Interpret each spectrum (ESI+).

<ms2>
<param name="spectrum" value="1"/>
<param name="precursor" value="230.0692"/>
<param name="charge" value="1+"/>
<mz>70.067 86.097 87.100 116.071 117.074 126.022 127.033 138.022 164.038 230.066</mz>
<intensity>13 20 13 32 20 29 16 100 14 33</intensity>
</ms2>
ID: Tentatively TES, O=S(=O)(O)CCNC(CO)(CO)CO (C6H15NO6S, [M+H]+). This spectrum alone may not be enough to confirm it. Estimated probability 0.66. Retention time: 7.0 min.
Candidates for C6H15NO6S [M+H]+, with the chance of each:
- 0.66 TES, O=S(=O)(O)CCNC(CO)(CO)CO
- 0.34 other

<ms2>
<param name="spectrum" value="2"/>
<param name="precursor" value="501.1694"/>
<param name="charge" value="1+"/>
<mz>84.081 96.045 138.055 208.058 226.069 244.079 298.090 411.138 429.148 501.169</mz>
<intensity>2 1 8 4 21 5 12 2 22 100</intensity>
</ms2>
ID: Likely (NAG)(anNAM)-None, CC(=O)NC1C(OC2C3COC(O3)C(NC(C)=O)C2OC(C)C(=O)O)OC(CO)C(O)C1O (C19H30N2O12, [M+Na]+). Estimated probability 0.77. Retention time: 7.0 min.
Candidates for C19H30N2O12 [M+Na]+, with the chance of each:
- 0.77 (NAG)(anNAM)-None, CC(=O)NC1C(OC2C3COC(O3)C(NC(C)=O)C2OC(C)C(=O)O)OC(CO)C(O)C1O
- 0.23 other

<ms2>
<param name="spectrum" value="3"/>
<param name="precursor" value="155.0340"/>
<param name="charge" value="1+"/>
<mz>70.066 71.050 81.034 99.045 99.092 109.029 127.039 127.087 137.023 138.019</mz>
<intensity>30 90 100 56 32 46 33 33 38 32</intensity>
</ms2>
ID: Neutral losses: H2O to 137.023, CO to 127.039, CH2O2 to 109.029, C2H2O3 to 81.034. Small ions: 137.023 C7H5O3+, 109.029 C6H5O2+, 99.045 C5H7O2+, 81.034 C5H5O+, 71.050 C4H7O+. Retention time: 7.0 min.

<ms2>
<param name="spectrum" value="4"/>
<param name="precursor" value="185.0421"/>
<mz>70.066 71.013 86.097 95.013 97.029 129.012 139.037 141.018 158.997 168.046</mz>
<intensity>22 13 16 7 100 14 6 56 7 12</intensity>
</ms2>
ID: Small ions: 71.013 C3H3O2+. Retention time: 7.0 min.

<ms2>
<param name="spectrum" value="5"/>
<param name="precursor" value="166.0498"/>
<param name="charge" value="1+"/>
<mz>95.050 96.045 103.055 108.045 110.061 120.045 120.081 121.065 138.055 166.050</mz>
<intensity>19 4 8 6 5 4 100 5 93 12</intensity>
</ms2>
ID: The ion is C8H8NO3+. A better scan would help confirm this. Estimated probability 0.97. Retention time: 7.0 min.
Candidates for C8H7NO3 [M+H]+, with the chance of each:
- 0.19 2-(1-methyl-6-oxo-3-pyridinyl)-2-oxoacetaldehyde, Cn1cc(C(=O)C=O)ccc1=O
- 0.04 5-Pyridoxolactone, Cc1ncc2c(c1O)COC2=O
- 0.77 other

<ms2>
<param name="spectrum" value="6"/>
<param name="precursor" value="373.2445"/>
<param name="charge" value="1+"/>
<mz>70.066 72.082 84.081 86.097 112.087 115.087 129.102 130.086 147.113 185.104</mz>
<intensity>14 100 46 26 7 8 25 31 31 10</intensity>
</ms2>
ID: Small ions: 147.113 C6H15N2O2+, 130.086 C6H12NO2+, 129.102 C6H13N2O+, 86.097 C5H12N+, 84.081 C5H10N+. Commonly read as 86.097 (leucine or isoleucine immonium), 84.081 (lysine or pipecolate immonium), though other structures fit. Retention time: 7.0 min.

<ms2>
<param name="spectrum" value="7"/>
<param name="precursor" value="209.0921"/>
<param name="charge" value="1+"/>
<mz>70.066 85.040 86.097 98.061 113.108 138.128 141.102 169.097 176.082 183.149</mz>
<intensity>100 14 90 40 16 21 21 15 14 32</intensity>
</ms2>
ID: Fragment formulas: 98.061 C5H8NO+, 85.040 C3H5N2O+, 70.066 C4H8N+. Best ion formula, uncertain: C10H13N2O3+. Estimated probability 0.65. Retention time: 7.1 min.
Candidates, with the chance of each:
- 0.33 1,7-diazatricyclo[7.3.0.03,7]dodecane-2,6,8-trione, O=C1C2CCC(=O)N2C(=O)C2CCCN12 as [M+H]+
- 0.07 Cyclo(Pro-Glu), O=C(O)CCC1NC(=O)C2CCCN2C1=O as [M+H-H2O]+
- 0.60 other

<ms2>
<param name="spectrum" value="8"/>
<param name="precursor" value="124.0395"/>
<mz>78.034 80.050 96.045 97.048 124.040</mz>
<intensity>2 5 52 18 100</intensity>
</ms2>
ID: Fragments: 96.045 C5H6NO+, 80.050 C5H6N+. Ion C6H6NO2+, likely [M+H]+ of C6H5NO2; structure open. Estimated probability 0.72. Retention time: 7.1 min.
Candidates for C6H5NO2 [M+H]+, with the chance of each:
- 0.06 5-iminocyclohex-3-ene-1,2-dione, N=C1C=CC(=O)C(=O)C1
- 0.06 6-iminocyclohex-3-ene-1,2-dione, N=C1CC=CC(=O)C1=O
- 0.88 other

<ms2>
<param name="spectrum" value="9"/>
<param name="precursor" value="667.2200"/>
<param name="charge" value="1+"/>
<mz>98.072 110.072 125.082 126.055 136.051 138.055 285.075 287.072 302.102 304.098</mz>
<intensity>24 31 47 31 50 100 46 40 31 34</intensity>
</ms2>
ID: Ranked ion formulas (unconfirmed): C27H35N6O14+ (100% of fragment height). Small ions: 138.055 C7H8NO2+, 126.055 C6H8NO2+, 125.082 C5H9N4+, 110.072 C5H8N3+, 98.072 C4H8N3+. Commonly read as 110.072 (histidine immonium), though other structures fit. Retention time: 7.1 min.

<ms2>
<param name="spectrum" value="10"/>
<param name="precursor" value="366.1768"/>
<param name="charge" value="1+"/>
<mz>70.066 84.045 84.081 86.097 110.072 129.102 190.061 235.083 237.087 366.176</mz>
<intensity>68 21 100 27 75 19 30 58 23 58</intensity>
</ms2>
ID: Ion C16H24N5O5+, likely [M+H]+ of C16H23N5O5; structure open. A better scan would help confirm this. Estimated probability 0.71. Retention time: 7.2 min.

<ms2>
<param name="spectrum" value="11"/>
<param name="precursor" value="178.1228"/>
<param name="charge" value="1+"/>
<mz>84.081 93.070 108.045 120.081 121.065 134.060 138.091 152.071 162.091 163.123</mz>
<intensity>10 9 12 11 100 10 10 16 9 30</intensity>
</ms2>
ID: Ion C11H16NO+, likely [M+H]+ of C11H15NO; structure open. Estimated probability 0.82. Retention time: 7.2 min.

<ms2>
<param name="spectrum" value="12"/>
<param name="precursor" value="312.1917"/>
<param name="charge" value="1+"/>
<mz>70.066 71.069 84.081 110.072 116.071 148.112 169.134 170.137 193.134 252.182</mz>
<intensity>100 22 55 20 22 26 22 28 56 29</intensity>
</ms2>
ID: Best ion formula, uncertain: C15H26N3O4+. Estimated probability 0.65. Retention time: 7.2 min.
Candidates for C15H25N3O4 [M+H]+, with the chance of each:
- 0.20 Val-pro-pro, CC(C)C(N)C(=O)N1CCCC1C(=O)N1CCCC1C(=O)O
- 0.18 Pro-Val-Pro, CC(C)C(NC(=O)C1CCCN1)C(=O)N1CCCC1C(=O)O
- 0.62 other

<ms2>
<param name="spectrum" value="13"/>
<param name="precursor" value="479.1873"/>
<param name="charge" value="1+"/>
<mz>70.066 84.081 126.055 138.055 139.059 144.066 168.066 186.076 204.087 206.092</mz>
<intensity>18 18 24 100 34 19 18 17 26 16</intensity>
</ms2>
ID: Likely (NAG)(NAM)-None, CC(=O)NC1C(OC2C(CO)OC(O)C(NC(C)=O)C2OC(C)C(=O)O)OC(CO)C(O)C1O or a close isomer (C19H32N2O13, [M+H-H2O]+). Likely class: Organooxygen compounds. Estimated probability 0.76. Retention time: 7.2 min.
Candidates, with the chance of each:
- 0.07 (NAG)(NAM)-None, CC(=O)NC1C(OC2C(CO)OC(O)C(NC(C)=O)C2OC(C)C(=O)O)OC(CO)C(O)C1O as [M+H-H2O]+
- 0.04 (NAG)(anNAM)-None, CC(=O)NC1C(OC2C3COC(O3)C(NC(C)=O)C2OC(C)C(=O)O)OC(CO)C(O)C1O as [M+H]+
- 0.89 other

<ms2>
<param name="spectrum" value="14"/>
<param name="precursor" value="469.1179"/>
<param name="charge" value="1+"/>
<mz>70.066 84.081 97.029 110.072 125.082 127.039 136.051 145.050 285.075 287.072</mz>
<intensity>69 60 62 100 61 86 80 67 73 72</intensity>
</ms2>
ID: Ranked ion formulas (unconfirmed): C22H21N4O6S+ (90% of fragment height). Small ions: 127.039 C6H7O3+, 125.082 C5H9N4+, 110.072 C5H8N3+, 97.029 C5H5O2+, 84.081 C5H10N+. Commonly read as 110.072 (histidine immonium), 84.081 (lysine or pipecolate immonium), though other structures fit. Retention time: 7.2 min.

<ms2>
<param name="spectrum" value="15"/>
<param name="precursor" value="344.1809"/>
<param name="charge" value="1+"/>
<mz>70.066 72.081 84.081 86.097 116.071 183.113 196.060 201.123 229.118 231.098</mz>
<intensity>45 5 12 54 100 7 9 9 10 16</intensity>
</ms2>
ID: [M+H]+ of C15H25N3O6; a weak lead is Leu-Asp-Pro, CC(C)CC(N)C(=O)NC(CC(=O)O)C(=O)N1CCCC1C(=O)O or something close to it. Likely class: Polypeptides. Estimated probability 0.52. Retention time: 7.2 min.
Candidates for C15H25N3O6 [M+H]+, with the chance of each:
- 0.18 Ile-Asp-Pro, CCC(C)C(N)C(=O)NC(CC(=O)O)C(=O)N1CCCC1C(=O)O
- 0.17 Leu-Asp-Pro, CC(C)CC(N)C(=O)NC(CC(=O)O)C(=O)N1CCCC1C(=O)O
- 0.65 other

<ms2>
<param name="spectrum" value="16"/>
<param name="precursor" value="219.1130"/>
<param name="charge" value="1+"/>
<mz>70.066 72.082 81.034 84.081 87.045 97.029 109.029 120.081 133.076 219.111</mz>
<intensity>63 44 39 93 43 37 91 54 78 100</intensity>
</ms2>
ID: Ranked ion formulas (unconfirmed): C12H15N2O2+ (66% of fragment height). Top candidate: [M+H]+ of C12H14N2O2. Small ions: 133.076 C8H9N2+, 120.081 C8H10N+, 109.029 C6H5O2+, 84.081 C5H10N+, 72.082 C4H10N+. Commonly read as 120.081 (phenylalanine immonium), 84.081 (lysine or pipecolate immonium), though other structures fit. Retention time: 7.3 min.

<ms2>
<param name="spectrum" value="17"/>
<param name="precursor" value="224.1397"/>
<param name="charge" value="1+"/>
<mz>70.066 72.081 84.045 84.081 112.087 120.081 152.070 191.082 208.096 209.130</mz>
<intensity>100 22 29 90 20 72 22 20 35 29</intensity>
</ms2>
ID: Best ion formula, uncertain: C11H18N3O2+. Another ion of the same compound would help confirm this. Estimated probability 0.53. Retention time: 7.3 min.

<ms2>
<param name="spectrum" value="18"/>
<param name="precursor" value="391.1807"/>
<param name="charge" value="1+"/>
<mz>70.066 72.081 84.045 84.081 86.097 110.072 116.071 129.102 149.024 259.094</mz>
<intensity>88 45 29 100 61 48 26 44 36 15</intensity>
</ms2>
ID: Small ions: 129.102 C6H13N2O+, 110.072 C5H8N3+, 86.097 C5H12N+, 84.081 C5H10N+, 72.081 C4H10N+. Commonly read as 110.072 (histidine immonium), 86.097 (leucine or isoleucine immonium), 84.081 (lysine or pipecolate immonium), though other structures fit. Retention time: 7.3 min.

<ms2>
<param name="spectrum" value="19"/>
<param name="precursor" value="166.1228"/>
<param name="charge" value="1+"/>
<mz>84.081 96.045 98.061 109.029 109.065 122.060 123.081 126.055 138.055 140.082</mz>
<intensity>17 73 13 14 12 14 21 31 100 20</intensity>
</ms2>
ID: Best ion formula, uncertain: C10H16NO+. Possibly formed in the source. Some main peaks are unassigned, so the spectrum may be mixed. Retention time: 7.3 min.

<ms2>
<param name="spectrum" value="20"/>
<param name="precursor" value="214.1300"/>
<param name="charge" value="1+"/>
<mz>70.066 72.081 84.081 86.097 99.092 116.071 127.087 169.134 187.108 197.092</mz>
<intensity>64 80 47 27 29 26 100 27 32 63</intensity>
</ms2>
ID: Fragment formulas: 127.087 C6H11N2O+, 72.081 C4H10N+. Best ion formula, uncertain: C8H16N5O2+. Estimated probability 0.59. Retention time: 7.3 min.

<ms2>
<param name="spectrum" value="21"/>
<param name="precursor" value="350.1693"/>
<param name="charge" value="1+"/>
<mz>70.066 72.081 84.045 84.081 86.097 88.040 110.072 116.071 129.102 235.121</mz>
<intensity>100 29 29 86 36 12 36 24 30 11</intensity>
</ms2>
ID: Fragment formulas: 84.081 C5H10N+, 70.066 C4H8N+. Best ion formula, uncertain: C17H24N3O5+. Estimated probability 0.54. Retention time: 7.3 min.

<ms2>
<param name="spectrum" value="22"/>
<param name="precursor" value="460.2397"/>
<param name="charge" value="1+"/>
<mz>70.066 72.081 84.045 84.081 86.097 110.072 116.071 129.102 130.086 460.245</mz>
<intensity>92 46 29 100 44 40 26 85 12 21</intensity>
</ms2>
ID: Ion C19H34N5O8+, likely [M+H]+ of C19H33N5O8; structure open. Estimated probability 0.89. Retention time: 7.3 min.

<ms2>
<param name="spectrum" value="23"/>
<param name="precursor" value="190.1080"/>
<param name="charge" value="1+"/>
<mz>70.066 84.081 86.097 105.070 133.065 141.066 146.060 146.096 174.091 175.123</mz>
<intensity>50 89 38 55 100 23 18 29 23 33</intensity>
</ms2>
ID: The ion is C8H16NO4+. A better scan would help confirm this. Retention time: 7.4 min.

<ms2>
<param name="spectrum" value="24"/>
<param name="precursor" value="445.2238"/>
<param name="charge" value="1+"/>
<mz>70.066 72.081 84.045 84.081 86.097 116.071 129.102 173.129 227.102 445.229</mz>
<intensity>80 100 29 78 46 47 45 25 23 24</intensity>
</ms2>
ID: Ranked ion formulas (unconfirmed): C26H29N4O3+ (95% of fragment height). Small ions: 116.071 C5H10NO2+, 86.097 C5H12N+, 84.081 C5H10N+, 72.081 C4H10N+, 70.066 C4H8N+. Commonly read as 86.097 (leucine or isoleucine immonium), 84.081 (lysine or pipecolate immonium), 70.066 (proline immonium), though other structures fit. Retention time: 7.4 min.

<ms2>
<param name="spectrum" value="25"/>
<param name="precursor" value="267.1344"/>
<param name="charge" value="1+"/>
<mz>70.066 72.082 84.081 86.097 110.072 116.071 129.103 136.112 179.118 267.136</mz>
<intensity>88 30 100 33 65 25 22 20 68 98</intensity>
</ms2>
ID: Small ions: 129.103 C6H13N2O+, 116.071 C5H10NO2+, 110.072 C5H8N3+, 86.097 C5H12N+, 84.081 C5H10N+. Commonly read as 110.072 (histidine immonium), 86.097 (leucine or isoleucine immonium), 84.081 (lysine or pipecolate immonium), though other structures fit. Retention time: 7.4 min.

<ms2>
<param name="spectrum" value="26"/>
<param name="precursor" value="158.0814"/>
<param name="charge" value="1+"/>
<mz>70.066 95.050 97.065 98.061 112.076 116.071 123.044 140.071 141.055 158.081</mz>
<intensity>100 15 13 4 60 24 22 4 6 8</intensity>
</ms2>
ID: Fragment formulas: 123.044 C7H7O2+, 116.071 C5H10NO2+, 112.076 C6H10NO+, 70.066 C4H8N+. Likely N-acetylproline, CC(=O)N1CCCC1C(=O)O (C7H11NO3, [M+H]+). Likely class: Carboxylic acids and derivatives. Estimated probability 0.80. Retention time: 7.4 min.
Candidates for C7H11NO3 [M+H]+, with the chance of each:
- 0.80 N-acetylproline, CC(=O)N1CCCC1C(=O)O
- 0.20 other

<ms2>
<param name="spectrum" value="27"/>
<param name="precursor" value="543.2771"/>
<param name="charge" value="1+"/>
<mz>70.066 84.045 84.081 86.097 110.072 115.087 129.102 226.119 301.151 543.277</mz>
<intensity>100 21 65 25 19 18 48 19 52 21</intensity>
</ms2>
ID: Ion C23H39N6O9+, likely [M+H]+ of C23H38N6O9; structure open. A better scan would help confirm this. Estimated probability 0.87. Retention time: 7.4 min.

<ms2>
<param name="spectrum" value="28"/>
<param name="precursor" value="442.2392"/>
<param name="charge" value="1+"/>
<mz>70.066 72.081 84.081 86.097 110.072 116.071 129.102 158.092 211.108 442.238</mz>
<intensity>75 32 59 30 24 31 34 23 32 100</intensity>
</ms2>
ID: Small ions: 129.102 C6H13N2O+, 116.071 C5H10NO2+, 84.081 C5H10N+, 72.081 C4H10N+, 70.066 C4H8N+. Commonly read as 84.081 (lysine or pipecolate immonium), 70.066 (proline immonium), though other structures fit. Retention time: 7.4 min.

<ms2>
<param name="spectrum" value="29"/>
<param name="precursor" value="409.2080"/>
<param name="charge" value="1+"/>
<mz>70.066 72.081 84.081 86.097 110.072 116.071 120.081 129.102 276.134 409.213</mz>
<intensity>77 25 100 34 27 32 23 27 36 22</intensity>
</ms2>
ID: Ion C19H29N4O6+, likely [M+H]+ of C19H28N4O6; structure open. A better scan would help confirm this. Estimated probability 0.89. Retention time: 7.4 min.

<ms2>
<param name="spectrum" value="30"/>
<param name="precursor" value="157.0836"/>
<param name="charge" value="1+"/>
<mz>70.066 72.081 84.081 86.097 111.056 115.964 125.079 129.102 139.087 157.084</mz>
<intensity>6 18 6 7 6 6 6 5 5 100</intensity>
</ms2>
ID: Small ions: 111.056 C5H7N2O+, 84.081 C5H10N+. Commonly read as 84.081 (lysine or pipecolate immonium), though other structures fit. Retention time: 7.4 min.

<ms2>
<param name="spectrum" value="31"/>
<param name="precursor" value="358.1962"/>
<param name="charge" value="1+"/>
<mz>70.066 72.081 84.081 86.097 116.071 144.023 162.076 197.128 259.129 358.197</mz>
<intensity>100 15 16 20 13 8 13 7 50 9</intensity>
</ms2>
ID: Fragment formulas: 259.129 C11H19N2O5+, 70.066 C4H8N+. Ion C16H28N3O6+, likely [M+H]+ of C16H27N3O6; structure open. Estimated probability 0.88. Retention time: 7.5 min.

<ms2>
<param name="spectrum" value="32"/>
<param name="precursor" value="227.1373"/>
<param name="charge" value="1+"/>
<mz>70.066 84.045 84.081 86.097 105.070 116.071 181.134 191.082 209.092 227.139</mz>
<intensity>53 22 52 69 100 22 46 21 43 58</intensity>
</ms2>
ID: Small ions: 116.071 C5H10NO2+, 86.097 C5H12N+, 84.081 C5H10N+, 70.066 C4H8N+. Commonly read as 86.097 (leucine or isoleucine immonium), 84.081 (lysine or pipecolate immonium), 70.066 (proline immonium), though other structures fit. Retention time: 7.5 min.

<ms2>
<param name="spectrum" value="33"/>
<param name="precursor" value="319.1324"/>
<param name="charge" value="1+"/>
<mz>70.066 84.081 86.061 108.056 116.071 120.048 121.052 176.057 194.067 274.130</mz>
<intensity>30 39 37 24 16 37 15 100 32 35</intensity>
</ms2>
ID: Small ions: 116.071 C5H10NO2+, 108.056 C5H6N3+, 86.061 C4H8NO+, 84.081 C5H10N+, 70.066 C4H8N+. Commonly read as 84.081 (lysine or pipecolate immonium), 70.066 (proline immonium), though other structures fit. Retention time: 7.5 min.

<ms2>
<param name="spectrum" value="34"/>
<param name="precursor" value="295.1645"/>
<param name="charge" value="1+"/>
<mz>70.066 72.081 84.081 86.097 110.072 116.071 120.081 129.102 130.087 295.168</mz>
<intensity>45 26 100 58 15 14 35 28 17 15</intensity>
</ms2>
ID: Ion C15H23N2O4+, likely [M+H]+ of C15H22N2O4; structure open. Likely class: Carboxylic acids and derivatives. Estimated probability 0.78. Retention time: 7.5 min.

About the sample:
Sample origin: Streptomyces cattleya
Acquired on: Q Exactive
Sample: extract: PBS; medium: R5A; genotype: wild type
Project: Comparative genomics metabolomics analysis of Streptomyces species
